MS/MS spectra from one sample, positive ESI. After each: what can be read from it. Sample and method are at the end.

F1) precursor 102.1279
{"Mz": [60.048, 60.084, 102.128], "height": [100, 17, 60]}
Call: Ion formula probably C6H16N+. Elutes at 5.4 min.

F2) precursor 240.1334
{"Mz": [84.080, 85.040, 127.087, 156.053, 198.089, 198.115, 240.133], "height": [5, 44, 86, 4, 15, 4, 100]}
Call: Ion formula probably C11H18N3O3+. Estimated probability 0.59. Elutes at 5.4 min.
Fragment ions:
240.133 C11H18N3O3+ (precursor)
127.087 C6H11N2O+ (loss of C5H7NO2)
85.040 C3H5N2O+ (loss of C8H13NO2)
84.080 C5H10N+ (loss of C6H8N2O3)

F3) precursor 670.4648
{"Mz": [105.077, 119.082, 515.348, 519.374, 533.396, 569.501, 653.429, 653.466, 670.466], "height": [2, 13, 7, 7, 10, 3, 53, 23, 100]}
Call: Ion formula probably C40H64NO7+. A better scan would help confirm this. Elutes at 5.5 min.

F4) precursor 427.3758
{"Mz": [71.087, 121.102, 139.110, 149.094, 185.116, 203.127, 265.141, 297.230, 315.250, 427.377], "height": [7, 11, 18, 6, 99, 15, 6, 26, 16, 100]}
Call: Ion C26H51O4+, likely [M+H]+ of C26H50O4; structure open. Likely class: Fatty Acyls. A better scan would help confirm this. Estimated probability 0.89. Elutes at 5.6 min.
Candidates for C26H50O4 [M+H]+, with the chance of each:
bis (2ethylhexyl) sebacate, CCCCC(CC)COC(=O)CCCCCCCCC(=O)OCC(CC)CCCC, p=0.26
Dioctyl sebacate, CCCCCCCCOC(=O)CCCCCCCCC(=O)OCCCCCCCC, p=0.13
bis(2-ethylhexyl) 2-ethyloctanedioate, CCCCC(CC)COC(=O)CCCCCC(CC)C(=O)OCC(CC)CCCC, p=0.05
other, p=0.56
Fragment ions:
427.377 C26H51O4+ (precursor)
203.127 C10H19O4+
185.116 C10H17O3+

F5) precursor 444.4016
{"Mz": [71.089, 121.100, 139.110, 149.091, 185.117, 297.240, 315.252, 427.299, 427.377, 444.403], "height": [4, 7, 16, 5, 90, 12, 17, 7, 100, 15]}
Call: Ion formula probably C26H54NO4+. Another ion of the same compound would help confirm this. Estimated probability 0.79. Elutes at 5.6 min.
Fragment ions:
444.403 C26H54NO4+ (precursor)
427.377 C26H51O4+ (loss of NH3)
315.252 C18H35O4+ (loss of C8H19N)
185.117 C10H17O3+
121.100 C9H13+

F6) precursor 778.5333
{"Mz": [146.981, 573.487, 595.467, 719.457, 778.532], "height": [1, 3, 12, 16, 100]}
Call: Ion formula probably C42H78NNaO8P+. Estimated probability 0.51. Elutes at 5.7 min.
Fragment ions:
778.532 C42H78NNaO8P+ (precursor)
719.457 C39H69NaO8P+ (loss of C3H9N)
146.981 C2H5NaO4P+

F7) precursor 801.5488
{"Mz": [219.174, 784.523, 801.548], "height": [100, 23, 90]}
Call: [M+NH4]+ of C48H69N3O6; best candidate, uncertain: Irganox 3114, CC(C)(C)c1cc(Cn2c(=O)n(Cc3cc(C(C)(C)C)c(O)c(C(C)(C)C)c3)c(=O)n(Cc3cc(C(C)(C)C)c(O)c(C(C)(C)C)c3)c2=O)cc(C(C)(C)C)c1O. Likely class: Benzene and substituted derivatives. Estimated probability 0.66. Elutes at 5.7 min.
Candidates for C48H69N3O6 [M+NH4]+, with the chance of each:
Irganox 3114, CC(C)(C)c1cc(Cn2c(=O)n(Cc3cc(C(C)(C)C)c(O)c(C(C)(C)C)c3)c(=O)n(Cc3cc(C(C)(C)C)c(O)c(C(C)(C)C)c3)c2=O)cc(C(C)(C)C)c1O, p=0.66
other, p=0.34
Fragment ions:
801.548 C48H73N4O6+ (precursor)
784.523 C48H70N3O6+ (loss of NH3)
219.174 C15H23O+

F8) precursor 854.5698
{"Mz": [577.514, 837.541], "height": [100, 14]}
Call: Ion formula probably C50H81NO8P+. A better scan would help confirm this. Elutes at 5.7 min.

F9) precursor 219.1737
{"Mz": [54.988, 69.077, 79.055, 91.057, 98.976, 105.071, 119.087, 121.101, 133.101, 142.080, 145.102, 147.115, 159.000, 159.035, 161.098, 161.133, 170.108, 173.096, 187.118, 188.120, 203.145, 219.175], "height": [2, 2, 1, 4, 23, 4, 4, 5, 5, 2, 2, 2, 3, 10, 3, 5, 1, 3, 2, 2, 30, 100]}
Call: Ion formula C15H23O+; adduct and structure open. A better scan would help confirm this. Elutes at 5.8 min.

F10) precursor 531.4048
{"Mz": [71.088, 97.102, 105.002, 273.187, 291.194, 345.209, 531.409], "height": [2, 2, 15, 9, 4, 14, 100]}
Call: Ion C30H59O5S+, likely [M+H]+ of C30H58O5S; structure open. Likely class: Carboxylic acids and derivatives. Estimated probability 0.92. Elutes at 5.8 min.
Candidates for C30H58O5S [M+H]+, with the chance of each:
CCCCCCCCCCCCOC(=O)CCSCCC(=O)OCCCCCCCCCCCCO (in silico), p=0.14
Didodecyl 3,3'-sulphinylbispropionate, CCCCCCCCCCCCOC(=O)CC[S+]([O-])CCC(=O)OCCCCCCCCCCCC, p=0.13
CCCCCCCCCCCCOC(=O)CCSCCC(=O)OCCCCCCC(O)CCCCC, p=0.08
other, p=0.65
Fragment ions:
531.409 C30H59O5S+ (precursor)
345.209 C18H33O4S+ (loss of C12H26O)
291.194 C18H27O3+
273.187 C15H29O2S+
97.102 C7H13+

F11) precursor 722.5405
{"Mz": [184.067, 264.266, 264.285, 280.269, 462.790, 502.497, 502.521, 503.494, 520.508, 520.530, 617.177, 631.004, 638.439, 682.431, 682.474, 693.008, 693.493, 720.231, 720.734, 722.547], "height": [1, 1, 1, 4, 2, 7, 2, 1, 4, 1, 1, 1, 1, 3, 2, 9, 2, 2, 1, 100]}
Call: Ion formula probably C40H78NNaO6P+. Another ion of the same compound would help confirm this. Elutes at 5.8 min.

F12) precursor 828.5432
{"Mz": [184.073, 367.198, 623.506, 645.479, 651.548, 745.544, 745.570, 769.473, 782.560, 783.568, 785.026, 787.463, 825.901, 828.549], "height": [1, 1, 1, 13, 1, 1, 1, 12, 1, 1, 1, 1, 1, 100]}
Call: Ion C46H80NNaO8P+, likely [M+Na]+ of C46H80NO8P; structure open. Likely class: Glycerophospholipids. Estimated probability 0.90. Elutes at 5.8 min.
Fragment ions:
828.549 C46H80NNaO8P+ (precursor)
769.473 C43H71NaO8P+ (loss of C3H9N)

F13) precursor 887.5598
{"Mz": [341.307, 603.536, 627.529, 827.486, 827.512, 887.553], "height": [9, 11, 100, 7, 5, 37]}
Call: Ion formula probably C47H84O13P+. Elutes at 6.0 min.

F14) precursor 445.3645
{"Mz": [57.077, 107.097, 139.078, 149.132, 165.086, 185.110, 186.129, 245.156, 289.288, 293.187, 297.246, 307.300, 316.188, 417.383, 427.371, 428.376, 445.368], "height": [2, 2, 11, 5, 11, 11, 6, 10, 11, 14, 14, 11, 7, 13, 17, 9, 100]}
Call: Ion formula C29H49O3+; adduct and structure open. A better scan would help confirm this. Elutes at 6.0 min.

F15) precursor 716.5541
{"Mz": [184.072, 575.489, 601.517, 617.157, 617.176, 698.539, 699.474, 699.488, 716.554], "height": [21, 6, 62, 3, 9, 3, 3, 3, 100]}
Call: Ranked ion formulas (unconfirmed): C40H79NO7P+ (62% of fragment height). The first would be C40H78NO7P as [M+H]+. Under C40H79NO7P+: main product ions: 601.517 C39H69O4+, 184.072 C5H15NO4P+. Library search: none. Elutes at 6.0 min.

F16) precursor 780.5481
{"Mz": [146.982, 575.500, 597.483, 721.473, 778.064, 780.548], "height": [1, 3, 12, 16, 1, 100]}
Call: Ion C42H80NNaO8P+, likely [M+Na]+ of C42H80NO8P; structure open. Likely class: Glycerophospholipids. Estimated probability 0.79. Elutes at 6.2 min.
Fragment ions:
780.548 C42H80NNaO8P+ (precursor)
721.473 C39H71NaO8P+ (loss of C3H9N)
146.982 C2H5NaO4P+

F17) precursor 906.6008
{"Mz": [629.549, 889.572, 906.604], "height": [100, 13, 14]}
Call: A weak lead: PI 38:3, C47H85O13P, [M+NH4]+. Estimated probability 0.50. Elutes at 6.2 min.
Fragment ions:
906.604 C47H89NO13P+ (precursor)
629.549 C41H73O4+

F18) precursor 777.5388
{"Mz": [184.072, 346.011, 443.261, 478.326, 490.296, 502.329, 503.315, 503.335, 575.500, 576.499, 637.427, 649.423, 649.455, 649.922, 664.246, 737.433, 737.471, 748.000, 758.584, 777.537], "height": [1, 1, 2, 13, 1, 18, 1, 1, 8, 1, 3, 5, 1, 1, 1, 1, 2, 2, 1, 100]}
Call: Ion formula probably C40H78N2O10P+. A better scan would help confirm this. Estimated probability 0.68. Elutes at 6.2 min.
Fragment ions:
777.537 C40H78N2O10P+ (precursor)
649.423 C37H62O7P+ (loss of C3H16N2O3)
576.499 C36H66NO4+
503.335 C23H52O9P+
503.315 C26H48O7P+
502.329 C26H49NO6P+
478.326 C24H49NO6P+
184.072 C5H15NO4P+

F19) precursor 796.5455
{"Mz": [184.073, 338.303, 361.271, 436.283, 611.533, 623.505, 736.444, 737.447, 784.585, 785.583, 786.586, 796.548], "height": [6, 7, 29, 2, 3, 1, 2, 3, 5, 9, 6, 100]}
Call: Ion formula C44H79NO9P+; adduct and structure open. Elutes at 6.3 min.

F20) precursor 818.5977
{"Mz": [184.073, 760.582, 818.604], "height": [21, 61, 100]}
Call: Ion formula probably C48H85NO7P+. A better scan would help confirm this. Elutes at 6.6 min.

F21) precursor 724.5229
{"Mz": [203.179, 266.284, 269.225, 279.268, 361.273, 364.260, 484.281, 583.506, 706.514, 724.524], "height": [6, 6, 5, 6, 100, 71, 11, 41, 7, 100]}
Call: A weak lead: PE O-36:5, C41H74NO7P, [M+H]+. Estimated probability 0.59. Elutes at 6.6 min.
Fragment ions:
724.524 C41H75NO7P+ (precursor)
706.514 C41H73NO6P+ (loss of H2O)
583.506 C39H67O3+ (loss of C2H8NO4P)
484.281 C25H43NO6P+
364.260 C18H39NO4P+
361.273 C23H37O3+
279.268 C19H35O+
269.225 C20H29+
266.284 C18H36N+
203.179 C15H23+

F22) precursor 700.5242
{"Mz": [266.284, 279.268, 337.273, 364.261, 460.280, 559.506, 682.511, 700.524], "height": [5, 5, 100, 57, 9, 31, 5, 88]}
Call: A weak lead: PE O-34:3, C39H74NO7P, [M+H]+. Estimated probability 0.58. Elutes at 6.7 min.
Fragment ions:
700.524 C39H75NO7P+ (precursor)
559.506 C37H67O3+ (loss of C2H8NO4P)
460.280 C23H43NO6P+
364.261 C18H39NO4P+
337.273 C21H37O3+
279.268 C19H35O+
266.284 C18H36N+

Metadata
Source: Homo sapiens
Run details: material: plasma
Dataset: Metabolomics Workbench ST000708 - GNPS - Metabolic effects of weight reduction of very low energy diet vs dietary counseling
